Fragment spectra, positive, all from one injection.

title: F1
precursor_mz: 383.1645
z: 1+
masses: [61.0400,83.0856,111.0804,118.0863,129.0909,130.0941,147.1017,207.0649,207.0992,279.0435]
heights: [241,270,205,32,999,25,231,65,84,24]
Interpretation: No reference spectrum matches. Tentative formulas, best first: C14H27N2O10+ (76% of fragment height). By mass alone: 147.1017 C7H15O3+, 129.0909 C7H13O2+, 111.0804 C7H11O+, 83.0856 C6H11+. Retention 102 s.

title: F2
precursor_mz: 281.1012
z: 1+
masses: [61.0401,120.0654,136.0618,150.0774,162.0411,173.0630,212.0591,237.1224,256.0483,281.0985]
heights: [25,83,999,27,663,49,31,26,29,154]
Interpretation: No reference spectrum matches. No confident formula. By mass alone: 162.0411 C6H4N5O+, 136.0618 C5H6N5+, 120.0654 C4H10NO3+. Retention 107 s.

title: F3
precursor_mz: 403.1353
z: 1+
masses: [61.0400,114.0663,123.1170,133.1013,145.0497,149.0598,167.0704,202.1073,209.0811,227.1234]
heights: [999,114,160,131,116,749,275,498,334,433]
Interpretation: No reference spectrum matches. Tentative formulas, best first: C16H23N2O10+ (87% of fragment height). By mass alone: 145.0497 C6H9O4+, 133.1013 C10H13+, 123.1170 C9H15+, 114.0663 C4H8N3O+. Retention 114 s.

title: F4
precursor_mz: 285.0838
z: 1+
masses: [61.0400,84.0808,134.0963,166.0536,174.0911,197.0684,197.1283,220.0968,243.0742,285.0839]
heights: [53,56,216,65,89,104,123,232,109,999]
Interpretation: C13H14N2NaO4+; most likely C13H14N2O4 as [M+Na]+. No structure assigned. Another ion of the same compound would help confirm this. Confidence 0.88. Retention 113 s.
Peak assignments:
- m/z 285.0839 C13H14N2NaO4+ precursor
- m/z 243.0742 C11H12N2NaO3+
- m/z 220.0968 C12H14NO3+
- m/z 197.0684 C10H10N2NaO+
- m/z 174.0911 C11H12NO+
- m/z 134.0963 C9H12N+
- m/z 84.0808 C5H10N+

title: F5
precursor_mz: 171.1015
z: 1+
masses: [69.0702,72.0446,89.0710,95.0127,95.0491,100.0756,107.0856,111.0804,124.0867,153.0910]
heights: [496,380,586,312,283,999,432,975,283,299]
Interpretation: C9H15O3+; most likely C9H14O3 as [M+H]+. No structure assigned. Confidence 0.79. Retention 113 s.
Peak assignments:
- m/z 153.0910 C9H13O2+
- m/z 111.0804 C7H11O+
- m/z 107.0856 C8H11+
- m/z 95.0491 C6H7O+
- m/z 69.0702 C5H9+

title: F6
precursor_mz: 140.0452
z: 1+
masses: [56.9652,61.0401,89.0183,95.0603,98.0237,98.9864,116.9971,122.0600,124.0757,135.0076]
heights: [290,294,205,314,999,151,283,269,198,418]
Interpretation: Composition C5H6N3O2+; not identified further. Another ion of the same compound would help confirm this. Some main peaks are unassigned, so the spectrum may be mixed. Retention 101 s.

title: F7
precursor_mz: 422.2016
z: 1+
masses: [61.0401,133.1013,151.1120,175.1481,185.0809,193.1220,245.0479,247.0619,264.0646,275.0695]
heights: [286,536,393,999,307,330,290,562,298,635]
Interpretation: Ion formula probably C18H32NO10+. Confidence 0.68. Retention 114 s.
Peak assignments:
- m/z 193.1220 C12H17O2+
- m/z 185.0809 C9H13O4+
- m/z 175.1481 C13H19+
- m/z 151.1120 C10H15O+
- m/z 133.1013 C10H13+

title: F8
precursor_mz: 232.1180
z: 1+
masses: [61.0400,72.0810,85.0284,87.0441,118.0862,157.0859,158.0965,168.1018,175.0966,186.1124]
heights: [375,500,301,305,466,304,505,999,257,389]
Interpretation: Likely Suberyl glycine, O=C(O)CCCCCCC(=O)NCC(=O)O (C10H17NO5, [M+H]+). Likely class: Carboxylic acids and derivatives. Confidence 0.70. Retention 104 s.
Candidates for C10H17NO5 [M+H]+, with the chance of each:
- Suberyl glycine, O=C(O)CCCCCCC(=O)NCC(=O)O (0.70)
- other (0.30)
Peak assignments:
- m/z 186.1124 C9H16NO3+
- m/z 175.0966 C8H15O4+
- m/z 168.1018 C9H14NO2+
- m/z 157.0859 C8H13O3+ (*C(=O)CCCCCCC(=O)O)
- m/z 118.0862 C5H12NO2+
- m/z 87.0441 C4H7O2+ (*CCCC(=O)O)
- m/z 85.0284 C4H5O2+
- m/z 72.0810 C4H10N+

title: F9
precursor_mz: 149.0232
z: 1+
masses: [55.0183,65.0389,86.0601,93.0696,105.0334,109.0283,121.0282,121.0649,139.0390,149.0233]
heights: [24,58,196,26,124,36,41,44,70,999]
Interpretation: Ion formula probably C8H5O3+. Retention 116 s.

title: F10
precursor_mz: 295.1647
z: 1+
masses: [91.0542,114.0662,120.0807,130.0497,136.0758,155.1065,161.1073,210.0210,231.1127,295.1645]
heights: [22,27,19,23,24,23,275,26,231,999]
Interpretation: Ion formula probably C15H23N2O4+. This scan alone may not settle the call. Confidence 0.89. Retention 103 s.
Peak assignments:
- m/z 295.1645 C15H23N2O4+ precursor
- m/z 231.1127 C13H15N2O2+
- m/z 161.1073 C10H13N2+
- m/z 155.1065 C9H15O2+
- m/z 136.0758 C8H10NO+
- m/z 130.0497 C5H8NO3+
- m/z 120.0807 C8H10N+
- m/z 91.0542 C7H7+

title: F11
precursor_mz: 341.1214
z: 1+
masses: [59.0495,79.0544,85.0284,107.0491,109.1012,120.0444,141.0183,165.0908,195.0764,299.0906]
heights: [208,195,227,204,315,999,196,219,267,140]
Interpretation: Ion formula probably C16H21O8+. Another ion of the same compound would help confirm this. Confidence 0.52. Retention 114 s.
Peak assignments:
- m/z 165.0908 C10H13O2+
- m/z 141.0183 C6H5O4+
- m/z 109.1012 C8H13+
- m/z 107.0491 C7H7O+
- m/z 85.0284 C4H5O2+
- m/z 79.0544 C6H7+
- m/z 59.0495 C3H7O+

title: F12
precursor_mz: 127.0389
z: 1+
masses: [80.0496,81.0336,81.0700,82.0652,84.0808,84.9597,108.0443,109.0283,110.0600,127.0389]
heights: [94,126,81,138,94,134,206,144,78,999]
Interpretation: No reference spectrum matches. No confident formula. Neutral losses: H2O to 109.0283, CH2O2 to 81.0336. By mass alone: 109.0283 C6H5O2+, 81.0336 C5H5O+. Retention 106 s.

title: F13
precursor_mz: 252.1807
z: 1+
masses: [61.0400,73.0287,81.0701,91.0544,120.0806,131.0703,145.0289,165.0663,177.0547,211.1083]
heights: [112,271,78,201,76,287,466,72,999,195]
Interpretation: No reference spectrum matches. No confident formula. Retention 101 s.

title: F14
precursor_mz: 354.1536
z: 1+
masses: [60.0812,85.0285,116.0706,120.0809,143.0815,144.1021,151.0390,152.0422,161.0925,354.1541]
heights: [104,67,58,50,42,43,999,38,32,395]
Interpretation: C17H24NO7+; most likely C17H23NO7 as [M+H]+. No structure assigned. Confidence 0.82. Retention 110 s.
Candidates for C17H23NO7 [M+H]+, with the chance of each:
- COc1cc(C(=O)CC(=O)OC(CC(=O)[O-])C[N+](C)(C)C)ccc1O (in silico) (0.19)
- other (0.81)
Peak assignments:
- m/z 354.1541 C17H24NO7+ precursor
- m/z 151.0390 C8H7O3+
- m/z 144.1021 C7H14NO2+
- m/z 120.0809 C8H10N+
- m/z 116.0706 C5H10NO2+
- m/z 85.0285 C4H5O2+
- m/z 60.0812 C3H10N+

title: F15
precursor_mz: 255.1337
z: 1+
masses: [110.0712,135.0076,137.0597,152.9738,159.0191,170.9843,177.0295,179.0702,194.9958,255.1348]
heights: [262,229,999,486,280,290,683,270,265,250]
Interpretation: Composition C12H19N2O4+; not identified further. This scan alone may not settle the call. Retention 106 s.

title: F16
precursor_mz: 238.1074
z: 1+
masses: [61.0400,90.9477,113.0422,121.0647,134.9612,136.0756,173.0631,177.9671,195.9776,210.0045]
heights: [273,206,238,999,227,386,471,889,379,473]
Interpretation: C12H16NO4+; most likely C12H15NO4 as [M+H]+. No structure assigned. Some main peaks are unassigned, so the spectrum may be mixed. Retention 111 s.

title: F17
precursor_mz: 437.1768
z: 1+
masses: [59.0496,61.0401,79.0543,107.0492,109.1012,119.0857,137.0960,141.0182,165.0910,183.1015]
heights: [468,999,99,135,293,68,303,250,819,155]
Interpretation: Ion formula probably C17H29N2O11+. Confidence 0.51. Retention 102 s.
Peak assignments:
- m/z 183.1015 C10H15O3+
- m/z 165.0910 C10H13O2+
- m/z 141.0182 C6H5O4+
- m/z 137.0960 C9H13O+
- m/z 119.0857 C9H11+
- m/z 109.1012 C8H13+
- m/z 107.0492 C7H7O+
- m/z 79.0543 C6H7+
- m/z 59.0496 C3H7O+

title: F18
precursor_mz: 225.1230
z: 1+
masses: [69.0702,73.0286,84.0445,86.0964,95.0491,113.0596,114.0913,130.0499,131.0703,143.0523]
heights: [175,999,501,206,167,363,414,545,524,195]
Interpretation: Ion formula probably C11H17N2O3+. Confidence 0.77. Retention 110 s.
Peak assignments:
- m/z 131.0703 C6H11O3+
- m/z 130.0499 C5H8NO3+
- m/z 114.0913 C6H12NO+
- m/z 113.0596 C6H9O2+
- m/z 95.0491 C6H7O+
- m/z 86.0964 C5H12N+
- m/z 84.0445 C4H6NO+
- m/z 73.0286 C3H5O2+
- m/z 69.0702 C5H9+

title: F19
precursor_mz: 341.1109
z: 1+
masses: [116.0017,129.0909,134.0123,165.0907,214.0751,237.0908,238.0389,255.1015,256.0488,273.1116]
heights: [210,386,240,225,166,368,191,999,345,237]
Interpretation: Reads as metal adduct ion. Confidence 0.54. Retention 105 s.

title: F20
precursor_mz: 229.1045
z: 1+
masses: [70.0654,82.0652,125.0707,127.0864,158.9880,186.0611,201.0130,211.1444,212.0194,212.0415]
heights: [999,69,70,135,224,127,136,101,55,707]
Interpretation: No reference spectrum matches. No confident formula. By mass alone: 127.0864 C6H11N2O+, 125.0707 C6H9N2O+, 82.0652 C5H8N+, 70.0654 C4H8N+. Retention 112 s.

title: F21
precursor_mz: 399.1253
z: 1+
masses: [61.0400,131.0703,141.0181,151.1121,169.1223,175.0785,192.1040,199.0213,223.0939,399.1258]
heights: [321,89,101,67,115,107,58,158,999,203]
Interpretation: C16H24NaO10+; most likely C16H24O10 as [M+Na]+. No structure assigned. Confidence 0.87. Retention 103 s.
Peak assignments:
- m/z 399.1258 C16H24NaO10+ precursor
- m/z 223.0939 C10H16NaO4+
- m/z 199.0213 C6H8NaO6+
- m/z 169.1223 C10H17O2+
- m/z 151.1121 C10H15O+
- m/z 141.0181 C6H5O4+
- m/z 131.0703 C6H11O3+

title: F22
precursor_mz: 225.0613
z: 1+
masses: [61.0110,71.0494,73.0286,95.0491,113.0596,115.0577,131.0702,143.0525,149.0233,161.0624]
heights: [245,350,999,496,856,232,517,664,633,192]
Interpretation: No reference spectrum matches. No confident formula. By mass alone: 73.0286 C3H5O2+. Retention 114 s.

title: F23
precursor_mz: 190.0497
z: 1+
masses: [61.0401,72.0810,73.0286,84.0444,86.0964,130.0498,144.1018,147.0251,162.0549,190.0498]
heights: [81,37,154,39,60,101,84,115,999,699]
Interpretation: C10H8NO3+; most likely C10H7NO3 as [M+H]+. No structure assigned. Confidence 0.84. Retention 110 s.
Candidates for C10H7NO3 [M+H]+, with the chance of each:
- Kynurenic acid, O=C(O)c1cc(=O)c2ccccc2[nH]1 (0.35)
- 8-hydroxy-2-quinolinecarboxylic acid, O=C(O)c1ccc2cccc(O)c2n1 (0.04)
- other (0.61)
Peak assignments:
- m/z 190.0498 C10H8NO3+ precursor
- m/z 162.0549 C9H8NO2+

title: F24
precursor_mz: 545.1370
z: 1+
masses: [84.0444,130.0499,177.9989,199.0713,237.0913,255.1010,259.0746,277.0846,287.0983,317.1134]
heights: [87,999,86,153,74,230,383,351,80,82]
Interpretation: C21H29N4O9S2+; most likely C21H28N4O9S2 as [M+H]+. No structure assigned. Likely class: Carboxylic acids and derivatives. This scan alone may not settle the call. Confidence 0.90. Retention 104 s.
Candidates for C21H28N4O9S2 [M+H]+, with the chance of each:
- NC(CSSCC(NC(=O)CCC(NC(=O)Cc1ccccc1)C(=O)O)C(=O)NCC(=O)O)C(=O)O (in silico) (0.18)
- other (0.82)
Peak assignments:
- m/z 277.0846 C10H17N2O5S+
- m/z 199.0713 C8H11N2O4+
- m/z 130.0499 C5H8NO3+
- m/z 84.0444 C4H6NO+

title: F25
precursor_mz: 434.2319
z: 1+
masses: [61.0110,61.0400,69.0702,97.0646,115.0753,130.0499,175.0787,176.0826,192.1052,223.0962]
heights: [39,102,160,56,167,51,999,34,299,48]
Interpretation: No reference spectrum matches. Tentative formulas, best first: C19H36N3O6S+ (100% of fragment height). If right, neutral C19H35N3O6S, [M+H]+. Assuming C19H36N3O6S+: fragment formulas: 223.0962 C12H15O4+, 192.1052 C8H18NO2S+, 175.0787 C8H15O2S+, 130.0499 C5H8NO3+, 115.0753 C6H11O2+, 97.0646 C6H9O+, 69.0702 C5H9+. Retention 104 s.

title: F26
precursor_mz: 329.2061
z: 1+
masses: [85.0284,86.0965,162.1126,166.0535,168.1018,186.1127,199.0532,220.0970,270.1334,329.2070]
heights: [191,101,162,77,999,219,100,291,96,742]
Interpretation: C16H29N2O5+; most likely C16H28N2O5 as [M+H]+. No structure assigned. Confidence 0.77. Retention 114 s.
Candidates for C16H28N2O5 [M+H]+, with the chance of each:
- C[N+](C)(C)CC(CC(=O)[O-])OC(=O)CCC(=O)N1CCCCC1 (in silico) (0.18)
- other (0.82)
Peak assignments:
- m/z 329.2070 C16H29N2O5+ precursor
- m/z 270.1334 C13H20NO5+
- m/z 186.1127 C9H16NO3+
- m/z 168.1018 C9H14NO2+
- m/z 162.1126 C7H16NO3+
- m/z 86.0965 C5H12N+
- m/z 85.0284 C4H5O2+

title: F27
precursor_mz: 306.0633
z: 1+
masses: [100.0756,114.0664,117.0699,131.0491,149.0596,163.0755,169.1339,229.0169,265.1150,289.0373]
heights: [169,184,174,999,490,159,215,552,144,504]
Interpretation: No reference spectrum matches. Tentative formulas, best first: C14H13ClN3O3+ (83% of fragment height); C13H13N3O4P+ (87% of fragment height); C11H16NO7S+ (75% of fragment height). If right, neutral C14H12ClN3O3, [M+H]+. Assuming C14H13ClN3O3+: main product ions: 289.0373 C14H10ClN2O3+, 229.0169 C12H6ClN2O+, 163.0755 C10H11O2+, 149.0596 C9H9O2+, 131.0491 C9H7O+, 117.0699 C9H9+, 114.0664 C4H8N3O+. Neutral losses: NH3 to 289.0373. Retention 106 s.

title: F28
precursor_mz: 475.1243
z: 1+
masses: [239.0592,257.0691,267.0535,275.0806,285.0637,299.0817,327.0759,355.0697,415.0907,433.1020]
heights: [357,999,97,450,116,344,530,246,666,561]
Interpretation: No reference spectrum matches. No confident formula. Retention 111 s.

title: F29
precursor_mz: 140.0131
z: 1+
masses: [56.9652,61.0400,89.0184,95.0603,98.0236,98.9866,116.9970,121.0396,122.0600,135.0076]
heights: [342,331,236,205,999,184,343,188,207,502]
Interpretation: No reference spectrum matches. No confident formula. Retention 108 s.

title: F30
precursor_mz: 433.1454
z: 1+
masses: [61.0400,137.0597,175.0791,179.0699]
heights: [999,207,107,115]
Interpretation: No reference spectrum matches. Tentative formulas, best first: C18H29N2O6S2+ (93% of fragment height). If right, neutral C18H28N2O6S2, [M+H]+. Assuming C18H29N2O6S2+: main product ions: 179.0699 C10H11O3+, 175.0791 C8H15O2S+, 137.0597 C8H9O2+. Retention 109 s.

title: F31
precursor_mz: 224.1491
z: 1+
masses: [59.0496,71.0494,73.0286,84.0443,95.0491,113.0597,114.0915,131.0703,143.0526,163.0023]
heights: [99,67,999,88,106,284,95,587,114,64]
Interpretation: Ion formula probably C9H22NO5+. Confidence 0.89. Retention 111 s.
Candidates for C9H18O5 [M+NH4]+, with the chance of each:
- 2-butoxyoxane-3,4,5-triol, CCCCOC1OCC(O)C(O)C1O (0.07)
- 2-(2-methylpropoxy)oxane-3,4,5-triol, CC(C)COC1OCC(O)C(O)C1O (0.07)
- other (0.86)
Peak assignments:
- m/z 131.0703 C6H11O3+
- m/z 114.0915 C6H12NO+
- m/z 113.0597 C6H9O2+
- m/z 95.0491 C6H7O+
- m/z 84.0443 C4H6NO+
- m/z 73.0286 C3H5O2+
- m/z 71.0494 C4H7O+
- m/z 59.0496 C3H7O+

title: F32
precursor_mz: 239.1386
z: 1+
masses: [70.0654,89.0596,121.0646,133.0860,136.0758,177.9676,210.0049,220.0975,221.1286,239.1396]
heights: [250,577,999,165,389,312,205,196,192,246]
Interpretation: C12H19N2O3+; most likely C12H15NO3 as [M+NH4]+. No structure assigned. Confidence 0.75. Retention 112 s.
Peak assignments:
- m/z 239.1396 C12H19N2O3+ precursor
- m/z 221.1286 C12H17N2O2+
- m/z 136.0758 C8H10NO+
- m/z 121.0646 C8H9O+
- m/z 70.0654 C4H8N+

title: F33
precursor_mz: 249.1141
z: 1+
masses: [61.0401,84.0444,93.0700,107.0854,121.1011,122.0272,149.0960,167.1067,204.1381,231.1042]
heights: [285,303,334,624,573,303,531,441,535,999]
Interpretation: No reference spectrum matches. No confident formula. Neutral losses: H2O to 231.1042. By mass alone: 149.0960 C10H13O+, 121.1011 C9H13+, 107.0854 C8H11+, 93.0700 C7H9+. Retention 117 s.

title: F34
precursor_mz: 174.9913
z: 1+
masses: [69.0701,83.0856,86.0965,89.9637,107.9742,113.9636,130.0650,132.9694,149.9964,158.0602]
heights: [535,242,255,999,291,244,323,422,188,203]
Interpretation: Reads as inorganic or metal-containing ion. Confidence 0.80. Retention 111 s.

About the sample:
Source: Homo sapiens
Acquired on: Q Exactive
Method: C18 RP-UHPLC, positive mode, Q Exactive
Material: urine
Title: IIN - Seed Urine Data
MassIVE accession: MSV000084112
